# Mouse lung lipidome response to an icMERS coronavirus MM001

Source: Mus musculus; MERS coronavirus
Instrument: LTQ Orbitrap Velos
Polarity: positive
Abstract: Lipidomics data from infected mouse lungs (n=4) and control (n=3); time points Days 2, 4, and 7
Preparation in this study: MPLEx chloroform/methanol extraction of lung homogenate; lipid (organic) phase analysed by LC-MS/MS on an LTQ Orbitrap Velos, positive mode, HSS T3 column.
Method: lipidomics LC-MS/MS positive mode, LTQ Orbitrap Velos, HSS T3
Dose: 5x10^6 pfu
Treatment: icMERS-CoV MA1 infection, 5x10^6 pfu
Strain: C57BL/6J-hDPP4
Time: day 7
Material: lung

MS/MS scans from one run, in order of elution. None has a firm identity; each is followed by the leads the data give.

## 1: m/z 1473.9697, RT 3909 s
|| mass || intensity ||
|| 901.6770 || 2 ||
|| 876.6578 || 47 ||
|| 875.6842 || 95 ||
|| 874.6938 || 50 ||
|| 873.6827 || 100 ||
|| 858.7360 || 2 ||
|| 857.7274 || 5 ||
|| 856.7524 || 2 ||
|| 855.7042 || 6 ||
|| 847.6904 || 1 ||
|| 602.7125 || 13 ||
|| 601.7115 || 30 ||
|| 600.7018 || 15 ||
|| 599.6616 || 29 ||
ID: Ion formula C81H144NaO17P2+; adduct and structure open. This scan alone may not settle the call. Much of the strong signal is not assigned to this ion.

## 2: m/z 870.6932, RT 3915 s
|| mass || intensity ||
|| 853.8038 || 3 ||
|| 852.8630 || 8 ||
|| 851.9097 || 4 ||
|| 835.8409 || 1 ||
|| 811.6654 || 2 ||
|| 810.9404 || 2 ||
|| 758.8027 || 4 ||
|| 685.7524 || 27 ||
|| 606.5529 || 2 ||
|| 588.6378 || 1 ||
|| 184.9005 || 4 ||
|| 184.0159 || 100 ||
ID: Ion C50H97NO8P+, likely [M+H]+ of C50H96NO8P; structure open. Class: Glycerophospholipids. This scan alone may not settle the call.
Peak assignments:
  184.0159 = C7H7NO3P+

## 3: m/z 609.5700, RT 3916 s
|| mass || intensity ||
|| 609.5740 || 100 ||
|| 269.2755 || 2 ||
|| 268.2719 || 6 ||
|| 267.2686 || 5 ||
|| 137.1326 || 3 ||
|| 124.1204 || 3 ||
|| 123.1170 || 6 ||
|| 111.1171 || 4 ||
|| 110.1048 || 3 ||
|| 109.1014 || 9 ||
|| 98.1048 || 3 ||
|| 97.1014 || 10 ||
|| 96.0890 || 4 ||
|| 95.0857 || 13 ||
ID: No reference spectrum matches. Tentative formulas, best first: C41H73N2O+ (score 0.12, explains 54%). By mass alone: 137.1326 C10H17+, 123.1170 C9H15+, 111.1171 C8H15+, 109.1014 C8H13+, 97.1014 C7H13+, 95.0857 C7H11+.

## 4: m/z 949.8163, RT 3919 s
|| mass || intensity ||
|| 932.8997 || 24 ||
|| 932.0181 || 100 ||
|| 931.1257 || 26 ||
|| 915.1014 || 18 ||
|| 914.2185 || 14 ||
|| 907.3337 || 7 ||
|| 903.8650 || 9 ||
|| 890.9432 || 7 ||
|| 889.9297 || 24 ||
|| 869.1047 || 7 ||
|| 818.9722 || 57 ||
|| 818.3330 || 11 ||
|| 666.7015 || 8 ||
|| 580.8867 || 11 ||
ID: Ion formula probably C62H109O6+. This scan alone may not settle the call. Much of the strong signal is not assigned to this ion.

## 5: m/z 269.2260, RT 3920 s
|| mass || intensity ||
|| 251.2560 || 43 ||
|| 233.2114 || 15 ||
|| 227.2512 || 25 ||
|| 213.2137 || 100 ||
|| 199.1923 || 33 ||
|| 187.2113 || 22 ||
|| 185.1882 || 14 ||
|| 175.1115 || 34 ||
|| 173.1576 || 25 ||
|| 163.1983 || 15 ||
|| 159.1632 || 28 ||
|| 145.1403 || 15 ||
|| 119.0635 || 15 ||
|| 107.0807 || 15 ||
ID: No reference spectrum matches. No formula scored well.

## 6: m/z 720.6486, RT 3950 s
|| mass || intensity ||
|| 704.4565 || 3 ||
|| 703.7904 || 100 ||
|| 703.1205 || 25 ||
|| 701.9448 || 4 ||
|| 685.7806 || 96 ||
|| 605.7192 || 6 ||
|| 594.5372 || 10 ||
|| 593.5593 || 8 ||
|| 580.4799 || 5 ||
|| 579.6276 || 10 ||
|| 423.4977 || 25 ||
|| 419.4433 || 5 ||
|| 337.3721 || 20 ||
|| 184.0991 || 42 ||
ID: Ion formula probably C45H86NO5+. Much of the strong signal is not assigned to this ion.

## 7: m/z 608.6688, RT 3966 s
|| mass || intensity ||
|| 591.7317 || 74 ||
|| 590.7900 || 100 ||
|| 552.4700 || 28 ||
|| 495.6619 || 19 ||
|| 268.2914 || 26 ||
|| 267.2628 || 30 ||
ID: Ion formula probably C41H86NO+. This scan alone may not settle the call.

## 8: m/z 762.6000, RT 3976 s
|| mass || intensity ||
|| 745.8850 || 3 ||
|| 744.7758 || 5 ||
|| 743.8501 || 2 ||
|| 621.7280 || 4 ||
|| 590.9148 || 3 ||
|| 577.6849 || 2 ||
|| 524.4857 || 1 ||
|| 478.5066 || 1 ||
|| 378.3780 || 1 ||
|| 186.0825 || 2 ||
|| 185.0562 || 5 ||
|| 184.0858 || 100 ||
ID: Ion formula probably C42H85NO8P+.
Peak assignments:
  185.0562 = C5H14O5P+

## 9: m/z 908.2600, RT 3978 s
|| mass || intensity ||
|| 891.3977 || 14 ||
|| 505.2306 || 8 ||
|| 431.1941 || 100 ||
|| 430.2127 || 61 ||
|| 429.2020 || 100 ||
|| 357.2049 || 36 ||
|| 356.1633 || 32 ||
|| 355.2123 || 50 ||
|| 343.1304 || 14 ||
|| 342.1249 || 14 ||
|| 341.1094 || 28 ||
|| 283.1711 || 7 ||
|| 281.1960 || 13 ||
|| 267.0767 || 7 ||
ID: Likely siloxane background ion. This scan alone may not settle the call.

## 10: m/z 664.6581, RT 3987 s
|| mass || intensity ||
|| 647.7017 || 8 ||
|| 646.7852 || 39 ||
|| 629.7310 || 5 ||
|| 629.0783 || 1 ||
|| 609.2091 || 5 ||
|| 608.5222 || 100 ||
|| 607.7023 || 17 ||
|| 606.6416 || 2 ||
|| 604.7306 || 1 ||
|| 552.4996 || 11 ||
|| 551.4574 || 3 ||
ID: Ion formula probably C43H86NO3+. Another ion of the same compound would help confirm this. Much of the strong signal is not assigned to this ion.

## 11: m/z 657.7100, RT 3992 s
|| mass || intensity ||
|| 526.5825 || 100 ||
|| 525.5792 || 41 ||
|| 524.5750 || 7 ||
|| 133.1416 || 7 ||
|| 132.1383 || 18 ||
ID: Likely inorganic or metal-containing ion.

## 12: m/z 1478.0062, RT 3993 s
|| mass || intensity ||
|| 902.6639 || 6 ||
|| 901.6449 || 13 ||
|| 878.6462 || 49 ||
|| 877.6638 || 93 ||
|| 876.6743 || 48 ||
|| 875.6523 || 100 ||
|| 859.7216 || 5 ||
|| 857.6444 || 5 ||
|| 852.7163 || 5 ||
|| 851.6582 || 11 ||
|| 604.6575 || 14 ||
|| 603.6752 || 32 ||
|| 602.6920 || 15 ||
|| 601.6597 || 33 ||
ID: Ion formula probably C81H148NaO17P2+. This scan alone may not settle the call. Much of the strong signal is not assigned to this ion.

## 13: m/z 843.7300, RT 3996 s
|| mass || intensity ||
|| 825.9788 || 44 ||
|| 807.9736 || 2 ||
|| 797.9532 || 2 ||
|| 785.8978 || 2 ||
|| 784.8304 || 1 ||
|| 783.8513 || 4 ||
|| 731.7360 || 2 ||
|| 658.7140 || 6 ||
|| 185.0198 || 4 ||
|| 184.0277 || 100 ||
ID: A weak lead: SM 44:0;O3, C49H101N2O7P, [M+H-H2O]+.

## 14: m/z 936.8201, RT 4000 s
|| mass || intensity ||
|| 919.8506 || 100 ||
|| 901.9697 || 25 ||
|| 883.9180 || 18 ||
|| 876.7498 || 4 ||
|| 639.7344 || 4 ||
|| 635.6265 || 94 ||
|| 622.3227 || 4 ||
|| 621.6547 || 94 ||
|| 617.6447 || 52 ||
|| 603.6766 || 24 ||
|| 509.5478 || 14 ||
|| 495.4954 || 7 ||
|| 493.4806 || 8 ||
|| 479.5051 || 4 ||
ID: Ion formula probably C57H110NO8+.
Peak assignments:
  621.6547 = C42H85O2+
  603.6766 = C43H87+
  495.4954 = C36H63+
  493.4806 = C36H61+

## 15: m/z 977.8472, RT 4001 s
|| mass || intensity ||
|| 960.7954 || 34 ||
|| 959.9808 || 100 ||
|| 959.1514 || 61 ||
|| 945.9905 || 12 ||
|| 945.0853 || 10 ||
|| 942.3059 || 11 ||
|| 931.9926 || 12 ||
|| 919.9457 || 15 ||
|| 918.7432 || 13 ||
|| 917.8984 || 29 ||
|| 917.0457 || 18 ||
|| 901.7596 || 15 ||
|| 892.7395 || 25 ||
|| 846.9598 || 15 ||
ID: Ion formula C59H113N2O8+; adduct and structure open. Another ion of the same compound would help confirm this.
